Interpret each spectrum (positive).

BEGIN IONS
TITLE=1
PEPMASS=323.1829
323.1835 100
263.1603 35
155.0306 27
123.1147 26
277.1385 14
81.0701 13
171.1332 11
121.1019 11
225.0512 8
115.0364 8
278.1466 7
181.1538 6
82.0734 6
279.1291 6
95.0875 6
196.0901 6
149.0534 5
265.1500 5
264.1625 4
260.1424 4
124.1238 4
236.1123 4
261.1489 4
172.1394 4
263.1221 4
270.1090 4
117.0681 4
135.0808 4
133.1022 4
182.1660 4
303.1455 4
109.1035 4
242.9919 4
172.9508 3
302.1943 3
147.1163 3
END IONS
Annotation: Fragment formulas: 263.1603 C14H24NaO3+, 155.0306 C5H8NaO4+, 81.0701 C6H9+. Tentative composition C16H28NaO5+. Elutes at 4.0 min.

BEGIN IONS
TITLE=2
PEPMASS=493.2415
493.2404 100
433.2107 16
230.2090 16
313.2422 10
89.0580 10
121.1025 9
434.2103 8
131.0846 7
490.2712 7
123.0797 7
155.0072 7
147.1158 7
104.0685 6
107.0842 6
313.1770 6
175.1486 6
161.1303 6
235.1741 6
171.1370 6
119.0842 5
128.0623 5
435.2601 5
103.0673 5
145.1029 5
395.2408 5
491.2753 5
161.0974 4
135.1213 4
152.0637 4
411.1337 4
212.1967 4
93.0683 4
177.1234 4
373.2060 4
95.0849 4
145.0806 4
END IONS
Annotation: Precursor loses C6H12O6 to 313.1770. By mass alone: 171.1370 C10H19O2+, 147.1158 C11H15+, 131.0846 C10H11+, 123.0797 C8H11O+, 95.0849 C7H11+. Elutes at 4.1 min.

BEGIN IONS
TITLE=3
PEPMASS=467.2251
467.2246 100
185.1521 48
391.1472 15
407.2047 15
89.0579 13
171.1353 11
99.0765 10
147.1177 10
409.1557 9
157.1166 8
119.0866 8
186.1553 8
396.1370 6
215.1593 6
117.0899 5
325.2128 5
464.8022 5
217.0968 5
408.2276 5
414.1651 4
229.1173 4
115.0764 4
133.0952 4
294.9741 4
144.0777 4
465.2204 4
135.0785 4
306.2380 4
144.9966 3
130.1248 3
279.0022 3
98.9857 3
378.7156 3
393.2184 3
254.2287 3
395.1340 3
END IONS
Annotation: No annotation. Elutes at 4.1 min.

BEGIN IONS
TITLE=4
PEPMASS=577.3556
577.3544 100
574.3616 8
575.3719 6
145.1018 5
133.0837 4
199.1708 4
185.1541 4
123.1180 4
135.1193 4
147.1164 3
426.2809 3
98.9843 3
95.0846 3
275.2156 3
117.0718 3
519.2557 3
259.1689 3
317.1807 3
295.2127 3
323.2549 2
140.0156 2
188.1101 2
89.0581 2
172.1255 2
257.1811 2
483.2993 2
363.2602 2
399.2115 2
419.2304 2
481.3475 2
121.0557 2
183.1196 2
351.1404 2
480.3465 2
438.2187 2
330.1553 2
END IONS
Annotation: By mass alone: 147.1164 C11H15+. Elutes at 4.2 min.

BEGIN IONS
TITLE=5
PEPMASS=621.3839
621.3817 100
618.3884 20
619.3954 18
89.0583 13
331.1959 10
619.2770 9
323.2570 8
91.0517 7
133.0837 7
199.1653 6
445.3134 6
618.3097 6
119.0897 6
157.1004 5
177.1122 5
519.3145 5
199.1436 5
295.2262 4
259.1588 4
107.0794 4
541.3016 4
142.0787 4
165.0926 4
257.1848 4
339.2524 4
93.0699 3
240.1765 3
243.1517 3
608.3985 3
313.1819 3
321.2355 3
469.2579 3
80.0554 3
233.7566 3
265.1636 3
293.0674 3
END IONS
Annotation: By mass alone: 157.1004 C12H13+, 93.0699 C7H9+. Elutes at 4.2 min.

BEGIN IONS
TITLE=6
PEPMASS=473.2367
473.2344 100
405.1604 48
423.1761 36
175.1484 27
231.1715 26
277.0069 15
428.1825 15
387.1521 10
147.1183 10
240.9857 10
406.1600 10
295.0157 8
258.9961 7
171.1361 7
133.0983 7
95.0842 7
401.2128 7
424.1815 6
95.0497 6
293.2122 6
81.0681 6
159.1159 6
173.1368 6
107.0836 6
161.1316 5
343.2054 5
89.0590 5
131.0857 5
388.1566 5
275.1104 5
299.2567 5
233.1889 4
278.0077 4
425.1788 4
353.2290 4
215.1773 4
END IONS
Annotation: By mass alone: 161.1316 C12H17+, 159.1159 C12H15+, 89.0590 C4H9O2+. Elutes at 4.3 min.

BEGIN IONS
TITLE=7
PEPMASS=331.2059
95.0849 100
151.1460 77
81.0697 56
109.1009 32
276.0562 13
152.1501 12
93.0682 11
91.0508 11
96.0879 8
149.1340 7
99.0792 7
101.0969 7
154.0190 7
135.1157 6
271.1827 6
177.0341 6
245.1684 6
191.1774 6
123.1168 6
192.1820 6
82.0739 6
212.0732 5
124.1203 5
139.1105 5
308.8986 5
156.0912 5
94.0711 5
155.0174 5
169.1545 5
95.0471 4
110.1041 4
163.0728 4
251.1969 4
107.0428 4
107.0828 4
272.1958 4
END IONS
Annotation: By mass alone: 109.1009 C8H13+, 95.0849 C7H11+, 81.0697 C6H9+. Elutes at 4.4 min.

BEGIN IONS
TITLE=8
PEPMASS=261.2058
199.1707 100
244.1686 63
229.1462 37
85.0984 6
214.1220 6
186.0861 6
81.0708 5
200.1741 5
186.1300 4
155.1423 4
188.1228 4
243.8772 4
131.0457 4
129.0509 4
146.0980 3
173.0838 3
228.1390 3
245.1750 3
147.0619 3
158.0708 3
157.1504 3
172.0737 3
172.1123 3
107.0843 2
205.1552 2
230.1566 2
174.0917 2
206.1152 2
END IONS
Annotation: Tentative composition C14H29O4+. This ion alone may not settle the call. Elutes at 4.4 min.

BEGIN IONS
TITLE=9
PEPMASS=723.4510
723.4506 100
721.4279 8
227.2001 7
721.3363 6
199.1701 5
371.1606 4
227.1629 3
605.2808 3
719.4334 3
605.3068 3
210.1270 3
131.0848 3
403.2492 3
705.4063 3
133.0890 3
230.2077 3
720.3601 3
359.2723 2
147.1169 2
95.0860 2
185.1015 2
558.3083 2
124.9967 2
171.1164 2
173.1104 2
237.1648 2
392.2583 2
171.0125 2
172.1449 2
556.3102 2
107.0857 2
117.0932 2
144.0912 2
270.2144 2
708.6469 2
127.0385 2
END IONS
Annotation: By mass alone: 171.1164 C13H15+, 131.0848 C10H11+, 127.0385 C6H7O3+. Elutes at 4.6 min.

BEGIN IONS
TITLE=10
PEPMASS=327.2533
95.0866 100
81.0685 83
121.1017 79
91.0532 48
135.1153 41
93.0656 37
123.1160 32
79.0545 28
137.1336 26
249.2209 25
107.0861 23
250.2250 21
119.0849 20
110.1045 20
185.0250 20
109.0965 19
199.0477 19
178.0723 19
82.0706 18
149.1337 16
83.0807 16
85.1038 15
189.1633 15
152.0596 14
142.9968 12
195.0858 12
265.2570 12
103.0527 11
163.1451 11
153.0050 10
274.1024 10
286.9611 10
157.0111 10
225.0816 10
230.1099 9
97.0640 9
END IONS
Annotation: Tentative composition C19H35O4+. This ion alone may not settle the call. Elutes at 4.7 min.

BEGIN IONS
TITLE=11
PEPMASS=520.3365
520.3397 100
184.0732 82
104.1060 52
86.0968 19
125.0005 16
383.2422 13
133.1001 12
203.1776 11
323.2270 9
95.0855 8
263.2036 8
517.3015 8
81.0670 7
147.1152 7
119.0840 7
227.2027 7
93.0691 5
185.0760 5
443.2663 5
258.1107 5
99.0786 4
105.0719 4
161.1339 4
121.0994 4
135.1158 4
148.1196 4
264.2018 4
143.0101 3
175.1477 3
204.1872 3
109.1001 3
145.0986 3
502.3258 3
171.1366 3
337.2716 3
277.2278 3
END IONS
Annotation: By mass alone: 133.1001 C10H13+, 95.0855 C7H11+, 93.0691 C7H9+. Elutes at 4.7 min.

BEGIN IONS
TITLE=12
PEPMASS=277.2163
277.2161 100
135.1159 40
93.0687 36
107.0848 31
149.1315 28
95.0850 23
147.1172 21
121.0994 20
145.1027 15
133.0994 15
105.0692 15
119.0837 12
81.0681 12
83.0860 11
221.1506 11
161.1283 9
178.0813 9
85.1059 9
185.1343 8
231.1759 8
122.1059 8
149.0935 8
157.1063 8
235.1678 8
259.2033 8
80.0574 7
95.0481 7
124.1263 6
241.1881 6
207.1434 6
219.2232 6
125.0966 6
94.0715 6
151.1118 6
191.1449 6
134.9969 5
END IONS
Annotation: The ion is C18H29O2+. A better scan would help confirm this. Elutes at 4.9 min.

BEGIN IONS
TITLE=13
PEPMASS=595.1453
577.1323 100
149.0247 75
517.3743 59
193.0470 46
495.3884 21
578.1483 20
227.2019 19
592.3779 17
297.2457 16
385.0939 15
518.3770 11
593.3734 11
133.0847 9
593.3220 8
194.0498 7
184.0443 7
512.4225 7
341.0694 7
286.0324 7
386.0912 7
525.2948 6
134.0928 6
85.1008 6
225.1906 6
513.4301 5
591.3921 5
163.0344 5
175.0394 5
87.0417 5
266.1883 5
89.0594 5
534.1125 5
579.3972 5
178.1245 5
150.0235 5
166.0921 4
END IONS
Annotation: Precursor loses H2O to 577.1323. By mass alone: 85.1008 C6H13+. Elutes at 5.0 min.

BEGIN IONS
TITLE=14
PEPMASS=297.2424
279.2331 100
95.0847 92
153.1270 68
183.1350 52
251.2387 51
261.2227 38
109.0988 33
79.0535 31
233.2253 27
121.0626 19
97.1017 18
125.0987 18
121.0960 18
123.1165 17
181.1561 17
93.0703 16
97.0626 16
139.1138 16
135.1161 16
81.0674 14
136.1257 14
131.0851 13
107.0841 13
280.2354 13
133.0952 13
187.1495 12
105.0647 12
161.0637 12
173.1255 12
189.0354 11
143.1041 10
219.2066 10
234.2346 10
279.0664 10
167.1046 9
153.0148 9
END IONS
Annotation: The ion is C18H33O3+. Elutes at 5.4 min.

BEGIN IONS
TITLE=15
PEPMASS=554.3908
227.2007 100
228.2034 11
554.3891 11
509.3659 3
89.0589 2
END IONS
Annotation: Ion C27H56NO10+, likely [M+NH4]+ of C27H52O10; structure open. Elutes at 5.8 min.

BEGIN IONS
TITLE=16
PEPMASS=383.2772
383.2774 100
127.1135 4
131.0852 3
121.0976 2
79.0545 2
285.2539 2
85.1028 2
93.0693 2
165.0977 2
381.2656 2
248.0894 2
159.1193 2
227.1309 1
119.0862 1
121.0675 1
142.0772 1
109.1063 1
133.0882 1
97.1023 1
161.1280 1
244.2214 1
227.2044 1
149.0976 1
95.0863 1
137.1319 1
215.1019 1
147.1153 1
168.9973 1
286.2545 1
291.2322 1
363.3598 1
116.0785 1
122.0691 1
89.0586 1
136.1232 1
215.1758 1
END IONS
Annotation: By mass alone: 161.1280 C7H17N2O2+, 137.1319 C10H17+, 131.0852 C10H11+, 93.0693 C7H9+. Elutes at 6.1 min.

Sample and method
Organism: Homo sapiens
MS platform: maXis
Method: maXis QTOF LC-MS
Dataset: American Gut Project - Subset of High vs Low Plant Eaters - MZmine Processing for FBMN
